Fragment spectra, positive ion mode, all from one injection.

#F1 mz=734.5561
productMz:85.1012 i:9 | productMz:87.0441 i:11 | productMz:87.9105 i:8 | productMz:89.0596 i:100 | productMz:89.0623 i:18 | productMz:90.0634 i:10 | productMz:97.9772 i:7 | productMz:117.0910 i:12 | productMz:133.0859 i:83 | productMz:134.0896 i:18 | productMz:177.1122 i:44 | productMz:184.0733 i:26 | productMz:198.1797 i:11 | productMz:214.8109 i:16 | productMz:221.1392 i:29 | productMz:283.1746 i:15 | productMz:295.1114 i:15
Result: Best ion formula, uncertain: C41H77NNaO8+. This ion alone may not settle the call. The spectrum may be mixed. It comes off at 3.1 min. CE 35.
Assigned peaks: 283.1746: C12H27O7+ | 117.0910: C6H13O2+ | 87.0441: C4H7O2+ | 85.1012: C6H13+

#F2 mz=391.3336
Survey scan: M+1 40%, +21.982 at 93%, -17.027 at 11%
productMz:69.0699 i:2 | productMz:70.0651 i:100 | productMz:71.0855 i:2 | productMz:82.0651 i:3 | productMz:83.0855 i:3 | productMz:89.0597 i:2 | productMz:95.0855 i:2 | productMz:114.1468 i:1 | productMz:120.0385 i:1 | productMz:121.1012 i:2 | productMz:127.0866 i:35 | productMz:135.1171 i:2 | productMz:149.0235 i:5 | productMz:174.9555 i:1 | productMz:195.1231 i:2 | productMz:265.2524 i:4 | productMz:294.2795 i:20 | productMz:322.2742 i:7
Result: Low-mass fragments fit 127.0866 C6H11N2O+, 70.0651 C4H8N+. Possible markers: 70.0651 (proline immonium). Formula candidates: C24H43N2O2+ (score 0.44, explains 84%). It comes off at 3.1 min. CE 35.

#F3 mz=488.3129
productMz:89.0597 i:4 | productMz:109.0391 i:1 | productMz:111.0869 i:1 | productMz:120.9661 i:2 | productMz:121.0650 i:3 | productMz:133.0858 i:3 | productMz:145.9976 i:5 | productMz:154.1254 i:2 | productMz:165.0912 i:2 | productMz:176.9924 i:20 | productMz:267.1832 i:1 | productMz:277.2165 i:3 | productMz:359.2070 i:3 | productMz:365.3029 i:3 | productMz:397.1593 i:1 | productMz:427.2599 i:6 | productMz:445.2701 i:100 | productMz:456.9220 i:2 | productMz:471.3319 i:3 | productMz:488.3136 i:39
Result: Probably LPE O-18:1, C23H48NO6P, as [M+Na]+. The spectrum may be mixed. It comes off at 3.1 min. CE 35.
Assigned peaks: 488.3136: precursor | 445.2701: C21H43NaO6P+ (loss of C2H5N) | 427.2599: C21H41NaO5P+ (loss of C2H7NO) | 176.9924: C3H7NaO5P+ | 145.9976: C2H6NNaO3P+

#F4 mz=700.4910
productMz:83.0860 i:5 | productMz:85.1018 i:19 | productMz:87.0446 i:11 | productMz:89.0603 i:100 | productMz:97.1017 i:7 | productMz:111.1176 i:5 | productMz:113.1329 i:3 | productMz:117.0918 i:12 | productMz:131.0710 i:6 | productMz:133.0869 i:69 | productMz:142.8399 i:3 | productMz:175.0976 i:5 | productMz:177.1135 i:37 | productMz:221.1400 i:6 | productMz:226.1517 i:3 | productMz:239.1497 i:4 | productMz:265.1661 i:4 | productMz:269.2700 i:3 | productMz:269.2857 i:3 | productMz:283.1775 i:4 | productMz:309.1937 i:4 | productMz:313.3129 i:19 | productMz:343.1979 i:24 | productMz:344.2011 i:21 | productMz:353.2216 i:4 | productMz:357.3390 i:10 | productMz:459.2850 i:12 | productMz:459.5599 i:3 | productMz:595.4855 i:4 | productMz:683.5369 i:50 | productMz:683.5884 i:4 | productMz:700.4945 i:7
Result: Low-mass fragments fit 97.1017 C7H13+, 89.0603 C4H9O2+, 87.0446 C4H7O2+, 85.1018 C6H13+, 83.0860 C6H11+. Possible markers: 89.0603 (polyethylene glycol unit). The spectrum may be mixed. It comes off at 3.1 min. CE 35.

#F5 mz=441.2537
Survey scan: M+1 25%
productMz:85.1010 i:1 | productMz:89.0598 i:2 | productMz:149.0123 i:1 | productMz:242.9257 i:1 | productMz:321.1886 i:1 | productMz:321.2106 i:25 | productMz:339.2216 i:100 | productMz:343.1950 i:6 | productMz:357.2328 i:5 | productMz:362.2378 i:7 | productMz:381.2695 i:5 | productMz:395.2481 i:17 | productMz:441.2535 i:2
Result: Losses from the precursor: CH2O2 to 395.2481. Formula candidates: C20H43O6P2+ (score 0.59, explains 89%); C21H37N4O4S+ (score 0.41, explains 97%). Top candidate: [M+H]+ of C20H42O6P2. Assuming C20H43O6P2+: assigned ions: 395.2481 C19H41O4P2+, 357.2328 C16H39O4P2+, 339.2216 C16H37O3P2+. It comes off at 3.1 min. CE 35.

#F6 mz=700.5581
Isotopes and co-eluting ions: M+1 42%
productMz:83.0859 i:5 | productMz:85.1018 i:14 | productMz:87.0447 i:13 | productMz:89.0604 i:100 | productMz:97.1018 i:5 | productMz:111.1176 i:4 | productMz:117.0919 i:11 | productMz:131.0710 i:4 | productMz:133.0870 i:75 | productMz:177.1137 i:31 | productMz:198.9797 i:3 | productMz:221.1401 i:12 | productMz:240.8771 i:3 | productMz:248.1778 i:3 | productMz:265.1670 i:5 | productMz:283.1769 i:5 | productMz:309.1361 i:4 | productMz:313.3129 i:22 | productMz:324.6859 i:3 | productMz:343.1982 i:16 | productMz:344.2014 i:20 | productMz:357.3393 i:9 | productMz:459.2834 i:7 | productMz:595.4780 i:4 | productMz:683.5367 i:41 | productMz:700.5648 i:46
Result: C36H78NO11+; most likely C36H74O11 as [M+NH4]+. No structure assigned. It comes off at 3.1 min. CE 35.

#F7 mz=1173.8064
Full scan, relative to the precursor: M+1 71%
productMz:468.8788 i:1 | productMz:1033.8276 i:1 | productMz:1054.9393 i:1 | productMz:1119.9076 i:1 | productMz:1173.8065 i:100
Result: Best ion formula, uncertain: C58H118NaO21+. This ion alone may not settle the call. It comes off at 3.2 min. CE 35.

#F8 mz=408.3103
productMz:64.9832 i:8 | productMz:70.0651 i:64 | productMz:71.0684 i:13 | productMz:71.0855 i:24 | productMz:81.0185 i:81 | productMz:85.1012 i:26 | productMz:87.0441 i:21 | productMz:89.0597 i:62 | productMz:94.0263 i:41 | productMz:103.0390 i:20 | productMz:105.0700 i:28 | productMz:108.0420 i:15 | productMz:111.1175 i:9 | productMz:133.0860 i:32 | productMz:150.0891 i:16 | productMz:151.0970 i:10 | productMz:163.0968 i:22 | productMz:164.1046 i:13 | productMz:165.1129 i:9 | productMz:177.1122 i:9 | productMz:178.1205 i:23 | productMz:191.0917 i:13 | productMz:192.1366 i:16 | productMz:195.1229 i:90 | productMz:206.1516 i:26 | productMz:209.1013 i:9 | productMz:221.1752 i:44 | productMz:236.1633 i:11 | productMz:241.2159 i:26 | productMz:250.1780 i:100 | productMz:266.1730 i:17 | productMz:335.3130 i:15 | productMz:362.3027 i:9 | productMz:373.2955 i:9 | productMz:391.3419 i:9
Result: Best ion formula, uncertain: C22H43NNaO4+. The spectrum may be mixed. It comes off at 3.2 min. CE 35.
Assigned peaks: 362.3027: C21H41NNaO2+ (loss of CH2O2) | 266.1730: C13H25NNaO3+ | 250.1780: C13H25NNaO2+ | 241.2159: C15H29O2+ | 221.1752: C11H25O4+ | 206.1516: C11H21NNaO+ | 192.1366: C10H19NNaO+ | 178.1205: C9H17NNaO+ | 165.1129: C7H17O4+ | 164.1046: C8H15NNaO+ | 163.0968: C7H15O4+ | 151.0970: C6H15O4+ | 150.0891: C7H13NNaO+ | 111.1175: C8H15+ | 108.0420: C4H7NNaO+ | 105.0700: C8H9+ | 103.0390: C4H7O3+ | 94.0263: C3H5NNaO+ | 87.0441: C4H7O2+ | 85.1012: C6H13+ | 81.0185: CH5O4+ | 71.0855: C5H11+ | 70.0651: C4H8N+

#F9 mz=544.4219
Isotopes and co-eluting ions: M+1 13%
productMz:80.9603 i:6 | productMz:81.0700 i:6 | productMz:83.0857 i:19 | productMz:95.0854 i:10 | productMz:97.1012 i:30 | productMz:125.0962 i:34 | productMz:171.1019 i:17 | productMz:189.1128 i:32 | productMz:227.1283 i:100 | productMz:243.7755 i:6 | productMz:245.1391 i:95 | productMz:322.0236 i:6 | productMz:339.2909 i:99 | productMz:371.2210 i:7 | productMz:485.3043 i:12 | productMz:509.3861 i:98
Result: Best ion formula, uncertain: C30H58NO7+. It comes off at 3.2 min. CE 35.
Assigned peaks: 245.1391: C12H21O5+ | 227.1283: C12H19O4+ | 189.1128: C9H17O4+ | 171.1019: C9H15O3+ | 125.0962: C8H13O+ | 97.1012: C7H13+ | 95.0854: C7H11+ | 83.0857: C6H11+ | 81.0700: C6H9+

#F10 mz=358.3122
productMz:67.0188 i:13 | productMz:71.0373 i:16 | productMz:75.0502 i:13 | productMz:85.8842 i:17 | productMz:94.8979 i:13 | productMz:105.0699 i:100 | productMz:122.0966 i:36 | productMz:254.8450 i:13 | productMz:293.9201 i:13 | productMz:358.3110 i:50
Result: C24H40NO+; most likely C24H39NO as [M+H]+. No structure assigned. A better scan would help confirm this. It comes off at 3.2 min. CE 35.
Assigned peaks: 358.3110: precursor | 122.0966: C8H12N+ | 105.0699: C8H9+ | 67.0188: C4H3O+

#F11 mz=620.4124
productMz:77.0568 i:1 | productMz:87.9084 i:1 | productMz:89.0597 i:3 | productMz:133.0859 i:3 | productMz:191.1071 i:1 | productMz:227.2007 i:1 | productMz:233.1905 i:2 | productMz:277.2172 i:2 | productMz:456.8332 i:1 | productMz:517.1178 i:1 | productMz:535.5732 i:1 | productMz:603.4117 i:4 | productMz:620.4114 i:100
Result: Low-mass fragments fit 89.0597 C4H9O2+. Possible markers: 89.0597 (polyethylene glycol unit). Formula candidates: C33H59NNaO8+ (score 0.14, explains 68%). The spectrum may be mixed. It comes off at 3.2 min. CE 35.

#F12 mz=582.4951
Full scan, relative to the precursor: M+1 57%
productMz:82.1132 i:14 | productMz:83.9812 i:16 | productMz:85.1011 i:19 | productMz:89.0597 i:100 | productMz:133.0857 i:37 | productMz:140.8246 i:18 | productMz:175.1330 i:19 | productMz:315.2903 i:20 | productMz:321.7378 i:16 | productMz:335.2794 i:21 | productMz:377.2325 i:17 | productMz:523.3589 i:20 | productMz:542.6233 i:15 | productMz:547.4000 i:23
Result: C31H68NO8+; most likely C31H64O8 as [M+NH4]+. No structure assigned. A better scan would help confirm this. It comes off at 3.2 min. CE 35.
Assigned peaks: 335.2794: C18H39O5+ | 315.2903: C19H39O3+ | 175.1330: C9H19O3+ | 85.1011: C6H13+
Ranked candidates for C31H64O8 [M+NH4]+: CCCCCCCCCCCCCCCCCOCCOCCOCCOCCOCCOCCOCCO, p=28% | CCCCCCCCCCCCOCCOCCOCCOCCOCCOCCOCCOCCCCC, p=8% | none of these, p=64%

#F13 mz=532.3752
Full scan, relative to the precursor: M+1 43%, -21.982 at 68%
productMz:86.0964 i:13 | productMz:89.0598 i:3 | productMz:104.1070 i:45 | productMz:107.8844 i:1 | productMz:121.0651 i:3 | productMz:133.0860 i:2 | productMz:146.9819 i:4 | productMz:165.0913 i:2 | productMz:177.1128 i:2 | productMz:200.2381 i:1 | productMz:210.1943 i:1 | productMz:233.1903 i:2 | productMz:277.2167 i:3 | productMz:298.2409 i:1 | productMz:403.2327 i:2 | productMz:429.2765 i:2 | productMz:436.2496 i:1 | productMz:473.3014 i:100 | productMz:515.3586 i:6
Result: Losses from the precursor: C3H9N to 473.3014. Low-mass fragments fit 104.1070 C5H14NO+, 86.0964 C5H12N+. Possible markers: 104.1070 (choline). Formula candidates: C26H56NNaO6P+ (score 0.36, explains 81%). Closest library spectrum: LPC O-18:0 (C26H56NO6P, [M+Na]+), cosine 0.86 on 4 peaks; too weak to name it. It comes off at 3.2 min. CE 35.

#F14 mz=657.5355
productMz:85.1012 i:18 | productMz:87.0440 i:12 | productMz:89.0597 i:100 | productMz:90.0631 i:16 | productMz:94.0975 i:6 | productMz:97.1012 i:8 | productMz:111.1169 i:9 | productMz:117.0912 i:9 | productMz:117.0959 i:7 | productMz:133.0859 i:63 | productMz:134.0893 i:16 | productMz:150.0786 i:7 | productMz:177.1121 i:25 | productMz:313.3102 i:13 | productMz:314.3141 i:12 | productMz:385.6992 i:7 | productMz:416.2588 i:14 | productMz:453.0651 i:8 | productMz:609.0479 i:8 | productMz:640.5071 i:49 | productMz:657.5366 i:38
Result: Losses from the precursor: NH3 to 640.5071. Low-mass fragments fit 117.0912 C6H13O2+, 111.1169 C8H15+, 97.1012 C7H13+, 89.0597 C4H9O2+, 87.0440 C4H7O2+, 85.1012 C6H13+. Possible markers: 89.0597 (polyethylene glycol unit). It comes off at 3.2 min. CE 35.

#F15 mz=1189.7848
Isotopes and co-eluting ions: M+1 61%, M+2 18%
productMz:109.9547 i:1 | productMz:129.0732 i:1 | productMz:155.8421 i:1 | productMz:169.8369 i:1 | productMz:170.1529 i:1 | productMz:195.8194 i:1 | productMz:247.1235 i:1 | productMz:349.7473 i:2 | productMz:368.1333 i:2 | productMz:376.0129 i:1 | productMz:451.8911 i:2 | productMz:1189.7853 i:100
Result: Best ion formula, uncertain: C58H118KO21+. This ion alone may not settle the call. It comes off at 3.2 min. CE 35.

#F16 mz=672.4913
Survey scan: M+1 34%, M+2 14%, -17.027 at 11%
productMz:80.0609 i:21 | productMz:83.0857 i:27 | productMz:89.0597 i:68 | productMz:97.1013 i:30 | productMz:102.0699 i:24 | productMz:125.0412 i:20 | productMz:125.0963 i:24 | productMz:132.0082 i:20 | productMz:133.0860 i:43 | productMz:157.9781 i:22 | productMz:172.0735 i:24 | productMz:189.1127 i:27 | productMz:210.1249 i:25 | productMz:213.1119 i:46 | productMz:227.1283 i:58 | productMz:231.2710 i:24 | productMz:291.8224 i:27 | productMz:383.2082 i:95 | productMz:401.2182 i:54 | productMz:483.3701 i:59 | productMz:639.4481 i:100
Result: Best ion formula, uncertain: C33H70NO12+. The call may need more than this one scan. It comes off at 3.2 min. CE 35.

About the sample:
Organism or sample type: Homo sapiens
Mass spectrometer: Obitrap ID-X Tribrid
This injection: clinical group: deceased body donor; time: 2-10 days (fresh, pre-placement); material: tibial bone; decomposition stage: Fresh; method: reversed-phase C18, positive ESI, lipidomics
Title: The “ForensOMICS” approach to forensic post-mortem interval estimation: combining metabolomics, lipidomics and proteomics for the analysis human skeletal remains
